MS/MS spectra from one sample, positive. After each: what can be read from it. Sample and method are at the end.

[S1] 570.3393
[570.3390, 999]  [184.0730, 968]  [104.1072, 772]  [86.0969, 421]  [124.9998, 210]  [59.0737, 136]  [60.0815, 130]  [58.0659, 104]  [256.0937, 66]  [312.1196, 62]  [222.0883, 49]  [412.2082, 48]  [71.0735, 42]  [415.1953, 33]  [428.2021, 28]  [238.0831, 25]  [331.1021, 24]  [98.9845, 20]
Fragments with one fitting formula: 104.1072 C5H14NO+, 86.0969 C5H12N+, 60.0815 C3H10N+. Possible markers: 104.1072 (choline). Formula: undetermined. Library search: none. It comes off at 9.7 min.

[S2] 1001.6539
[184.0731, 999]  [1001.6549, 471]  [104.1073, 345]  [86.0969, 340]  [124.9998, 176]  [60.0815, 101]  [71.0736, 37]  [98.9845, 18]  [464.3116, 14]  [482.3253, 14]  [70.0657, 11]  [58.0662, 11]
Fragments with one fitting formula: 104.1073 C5H14NO+, 86.0969 C5H12N+. Possible markers: 104.1073 (choline). Formula: undetermined. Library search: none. It comes off at 10.0 min.

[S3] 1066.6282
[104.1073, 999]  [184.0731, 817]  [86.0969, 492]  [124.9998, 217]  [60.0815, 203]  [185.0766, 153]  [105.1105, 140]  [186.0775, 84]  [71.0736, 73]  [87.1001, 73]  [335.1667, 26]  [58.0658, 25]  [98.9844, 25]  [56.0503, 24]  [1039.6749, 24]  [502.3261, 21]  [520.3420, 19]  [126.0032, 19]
Fragments with one fitting formula: 104.1073 C5H14NO+, 86.0969 C5H12N+. Possible markers: 104.1073 (choline). Formula: undetermined. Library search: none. It comes off at 10.2 min.

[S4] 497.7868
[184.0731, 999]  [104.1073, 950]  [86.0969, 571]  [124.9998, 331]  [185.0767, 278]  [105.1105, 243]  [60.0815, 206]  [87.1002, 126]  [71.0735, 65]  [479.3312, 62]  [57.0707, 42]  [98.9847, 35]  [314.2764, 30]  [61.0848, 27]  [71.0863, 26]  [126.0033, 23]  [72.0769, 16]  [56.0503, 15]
Fragments with one fitting formula: 104.1073 C5H14NO+, 86.0969 C5H12N+. Possible markers: 104.1073 (choline). Formula: undetermined. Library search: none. It comes off at 10.9 min.

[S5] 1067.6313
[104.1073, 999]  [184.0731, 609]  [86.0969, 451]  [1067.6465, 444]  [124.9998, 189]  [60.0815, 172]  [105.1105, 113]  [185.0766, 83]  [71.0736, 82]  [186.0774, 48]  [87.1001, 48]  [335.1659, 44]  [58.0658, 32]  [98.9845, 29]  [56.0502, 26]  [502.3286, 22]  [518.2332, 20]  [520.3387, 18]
Fragments with one fitting formula: 104.1073 C5H14NO+, 86.0969 C5H12N+. Possible markers: 104.1073 (choline). Formula: undetermined. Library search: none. It comes off at 10.2 min.

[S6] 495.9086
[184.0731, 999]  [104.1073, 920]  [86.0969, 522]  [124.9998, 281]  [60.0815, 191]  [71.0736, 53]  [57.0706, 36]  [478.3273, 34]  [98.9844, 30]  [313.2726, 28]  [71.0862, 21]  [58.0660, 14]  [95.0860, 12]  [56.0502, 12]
Fragments with one fitting formula: 104.1073 C5H14NO+, 86.0969 C5H12N+. Possible markers: 104.1073 (choline). Formula: undetermined. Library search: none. It comes off at 10.9 min.

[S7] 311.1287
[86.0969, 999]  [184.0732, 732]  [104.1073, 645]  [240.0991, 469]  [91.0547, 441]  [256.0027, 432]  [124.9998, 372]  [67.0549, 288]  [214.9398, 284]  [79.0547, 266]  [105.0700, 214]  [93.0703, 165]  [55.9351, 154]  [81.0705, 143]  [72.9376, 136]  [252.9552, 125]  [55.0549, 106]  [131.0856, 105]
Fragments with one fitting formula: 104.1073 C5H14NO+, 91.0547 C7H7+, 86.0969 C5H12N+. Possible markers: 104.1073 (choline), 91.0547 (benzyl or tropylium). Formula: undetermined. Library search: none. It comes off at 10.1 min.

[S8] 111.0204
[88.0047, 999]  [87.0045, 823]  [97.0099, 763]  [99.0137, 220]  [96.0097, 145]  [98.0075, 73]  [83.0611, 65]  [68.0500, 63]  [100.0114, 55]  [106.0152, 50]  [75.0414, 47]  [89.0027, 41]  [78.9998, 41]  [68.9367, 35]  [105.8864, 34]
Formula: undetermined. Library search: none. It comes off at 10.2 min.

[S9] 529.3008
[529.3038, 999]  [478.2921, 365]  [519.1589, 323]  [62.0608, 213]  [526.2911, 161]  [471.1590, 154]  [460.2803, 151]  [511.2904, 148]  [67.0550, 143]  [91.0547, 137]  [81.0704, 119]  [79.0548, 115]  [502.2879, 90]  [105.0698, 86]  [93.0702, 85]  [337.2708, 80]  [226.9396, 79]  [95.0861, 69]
Fragments with one fitting formula: 91.0547 C7H7+, 81.0704 C6H9+, 79.0548 C6H7+. Possible markers: 91.0547 (benzyl or tropylium). Formula: undetermined. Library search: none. It comes off at 10.1 min.

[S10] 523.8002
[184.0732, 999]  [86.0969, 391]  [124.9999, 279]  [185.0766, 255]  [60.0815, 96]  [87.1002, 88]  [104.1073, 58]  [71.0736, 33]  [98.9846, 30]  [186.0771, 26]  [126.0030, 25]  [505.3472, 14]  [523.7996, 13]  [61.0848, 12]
Fragments with one fitting formula: 104.1073 C5H14NO+, 86.0969 C5H12N+. Formula: undetermined. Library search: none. It comes off at 11.0 min.

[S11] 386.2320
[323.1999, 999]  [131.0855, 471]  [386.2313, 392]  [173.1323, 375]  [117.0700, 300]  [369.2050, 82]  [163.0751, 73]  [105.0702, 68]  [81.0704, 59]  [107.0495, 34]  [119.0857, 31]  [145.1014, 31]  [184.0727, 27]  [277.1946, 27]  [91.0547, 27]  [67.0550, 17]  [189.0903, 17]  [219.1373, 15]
Fragment formulas: 173.1323 C13H17+, 131.0855 C10H11+, 117.0700 C9H9+. Composition C23H32NO4+; not identified further. It comes off at 10.0 min.

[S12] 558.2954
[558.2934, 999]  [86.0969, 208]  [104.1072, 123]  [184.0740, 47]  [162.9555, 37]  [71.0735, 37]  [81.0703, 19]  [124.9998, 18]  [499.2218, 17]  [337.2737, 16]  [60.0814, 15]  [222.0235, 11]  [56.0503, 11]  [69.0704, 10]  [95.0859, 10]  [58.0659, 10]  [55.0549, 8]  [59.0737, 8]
Fragments with one fitting formula: 104.1072 C5H14NO+, 86.0969 C5H12N+, 81.0703 C6H9+. Possible markers: 104.1072 (choline). Formula: undetermined. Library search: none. It comes off at 9.9 min.

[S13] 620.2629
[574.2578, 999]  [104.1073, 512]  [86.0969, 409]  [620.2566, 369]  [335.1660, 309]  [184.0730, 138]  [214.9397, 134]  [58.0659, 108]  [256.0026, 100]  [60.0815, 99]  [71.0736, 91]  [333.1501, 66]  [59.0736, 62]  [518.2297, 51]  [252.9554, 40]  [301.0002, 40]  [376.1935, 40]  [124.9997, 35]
Fragments with one fitting formula: 104.1073 C5H14NO+, 86.0969 C5H12N+. Possible markers: 104.1073 (choline). Formula: undetermined. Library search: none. It comes off at 9.9 min.

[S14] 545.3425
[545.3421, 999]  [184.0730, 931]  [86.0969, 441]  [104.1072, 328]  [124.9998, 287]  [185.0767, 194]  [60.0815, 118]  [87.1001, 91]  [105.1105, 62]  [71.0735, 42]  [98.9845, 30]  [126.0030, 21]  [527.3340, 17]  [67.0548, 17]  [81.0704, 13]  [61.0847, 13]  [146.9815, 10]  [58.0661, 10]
Tentatively the lipid LPC 20:4 (C28H50NO7P, [M+H]+). What was isolated is the M+1 isotope of that ion. It comes off at 9.9 min.

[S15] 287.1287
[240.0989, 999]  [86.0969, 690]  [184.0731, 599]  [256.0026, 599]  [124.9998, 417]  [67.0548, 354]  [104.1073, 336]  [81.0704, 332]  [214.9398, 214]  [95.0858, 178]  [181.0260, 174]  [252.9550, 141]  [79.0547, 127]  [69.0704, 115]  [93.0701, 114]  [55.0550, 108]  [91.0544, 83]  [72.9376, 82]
Fragments with one fitting formula: 104.1073 C5H14NO+, 86.0969 C5H12N+, 67.0548 C5H7+. Possible markers: 104.1073 (choline). Formula: undetermined. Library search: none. It comes off at 9.9 min.

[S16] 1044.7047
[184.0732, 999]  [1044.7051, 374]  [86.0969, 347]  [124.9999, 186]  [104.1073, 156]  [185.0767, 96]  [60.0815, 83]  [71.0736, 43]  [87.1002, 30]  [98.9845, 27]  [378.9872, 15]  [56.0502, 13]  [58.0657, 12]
Fragments with one fitting formula: 104.1073 C5H14NO+, 86.0969 C5H12N+. Possible markers: 104.1073 (choline). Formula: undetermined. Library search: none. It comes off at 11.0 min.

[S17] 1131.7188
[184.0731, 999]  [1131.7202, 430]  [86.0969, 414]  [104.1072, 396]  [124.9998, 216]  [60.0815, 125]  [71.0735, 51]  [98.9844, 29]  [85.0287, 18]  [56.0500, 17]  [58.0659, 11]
Fragments with one fitting formula: 104.1072 C5H14NO+, 86.0969 C5H12N+, 60.0815 C3H10N+. Possible markers: 104.1072 (choline). Formula: undetermined. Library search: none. It comes off at 11.4 min.

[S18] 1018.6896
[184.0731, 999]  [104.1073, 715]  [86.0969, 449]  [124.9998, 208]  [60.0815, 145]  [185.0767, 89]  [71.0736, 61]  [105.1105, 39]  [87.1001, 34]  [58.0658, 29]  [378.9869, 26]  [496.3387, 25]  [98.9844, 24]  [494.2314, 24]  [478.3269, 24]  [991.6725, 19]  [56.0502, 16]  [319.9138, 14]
Fragments with one fitting formula: 104.1073 C5H14NO+, 86.0969 C5H12N+. Possible markers: 104.1073 (choline). Formula: undetermined. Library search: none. It comes off at 10.9 min.

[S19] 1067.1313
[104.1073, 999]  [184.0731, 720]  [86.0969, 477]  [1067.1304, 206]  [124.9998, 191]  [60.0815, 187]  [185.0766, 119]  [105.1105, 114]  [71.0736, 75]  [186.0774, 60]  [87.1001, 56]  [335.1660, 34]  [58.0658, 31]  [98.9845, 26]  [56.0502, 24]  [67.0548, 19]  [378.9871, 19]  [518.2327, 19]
Fragments with one fitting formula: 104.1073 C5H14NO+, 86.0969 C5H12N+. Possible markers: 104.1073 (choline). Formula: undetermined. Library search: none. It comes off at 10.2 min.

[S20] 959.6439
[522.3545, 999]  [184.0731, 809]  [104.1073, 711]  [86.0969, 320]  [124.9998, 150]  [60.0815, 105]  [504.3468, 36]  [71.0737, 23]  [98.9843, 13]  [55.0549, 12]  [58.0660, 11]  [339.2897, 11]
Fragments with one fitting formula: 104.1073 C5H14NO+, 86.0969 C5H12N+, 60.0815 C3H10N+. Possible markers: 104.1073 (choline). Formula: undetermined. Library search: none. It comes off at 11.3 min.

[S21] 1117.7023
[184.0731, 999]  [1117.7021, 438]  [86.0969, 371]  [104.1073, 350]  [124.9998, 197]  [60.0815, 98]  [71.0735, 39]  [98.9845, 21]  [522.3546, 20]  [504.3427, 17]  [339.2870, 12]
Fragments with one fitting formula: 104.1073 C5H14NO+, 86.0969 C5H12N+. Possible markers: 104.1073 (choline). Formula: undetermined. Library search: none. It comes off at 11.3 min.

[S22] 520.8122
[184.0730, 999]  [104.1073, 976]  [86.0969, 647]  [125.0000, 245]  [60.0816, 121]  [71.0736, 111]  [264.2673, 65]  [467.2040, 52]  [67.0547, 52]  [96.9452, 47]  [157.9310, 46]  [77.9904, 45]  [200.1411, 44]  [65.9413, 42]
Fragments with one fitting formula: 104.1073 C5H14NO+, 86.0969 C5H12N+, 67.0547 C5H7+. Possible markers: 104.1073 (choline). Formula: undetermined. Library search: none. It comes off at 11.3 min.

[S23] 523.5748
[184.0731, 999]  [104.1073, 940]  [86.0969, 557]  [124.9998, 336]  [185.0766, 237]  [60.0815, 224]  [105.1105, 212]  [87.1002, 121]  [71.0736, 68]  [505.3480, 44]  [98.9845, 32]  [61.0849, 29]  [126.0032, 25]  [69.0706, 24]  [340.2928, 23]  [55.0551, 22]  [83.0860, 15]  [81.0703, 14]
Fragments with one fitting formula: 104.1073 C5H14NO+, 86.0969 C5H12N+. Possible markers: 104.1073 (choline). Formula: undetermined. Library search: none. It comes off at 11.3 min.

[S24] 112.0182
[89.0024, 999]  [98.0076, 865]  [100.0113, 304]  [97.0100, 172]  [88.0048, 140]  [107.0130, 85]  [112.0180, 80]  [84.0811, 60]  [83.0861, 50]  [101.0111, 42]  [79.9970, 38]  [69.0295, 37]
Formula: undetermined. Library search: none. It comes off at 11.3 min.

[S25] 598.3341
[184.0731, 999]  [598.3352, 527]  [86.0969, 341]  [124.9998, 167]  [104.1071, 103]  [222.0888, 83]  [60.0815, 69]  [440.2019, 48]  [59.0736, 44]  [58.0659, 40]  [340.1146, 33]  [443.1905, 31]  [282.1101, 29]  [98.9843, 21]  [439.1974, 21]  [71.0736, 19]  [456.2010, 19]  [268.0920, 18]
Fragments with one fitting formula: 104.1071 C5H14NO+, 86.0969 C5H12N+. Formula candidates: C32H49NNaO8+ 0.15. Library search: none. It comes off at 10.4 min.

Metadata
Source: Homo sapiens
Study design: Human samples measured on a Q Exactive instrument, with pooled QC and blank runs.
This injection: method: Q Exactive
Study: data grenoble-08-06-2020-blabla
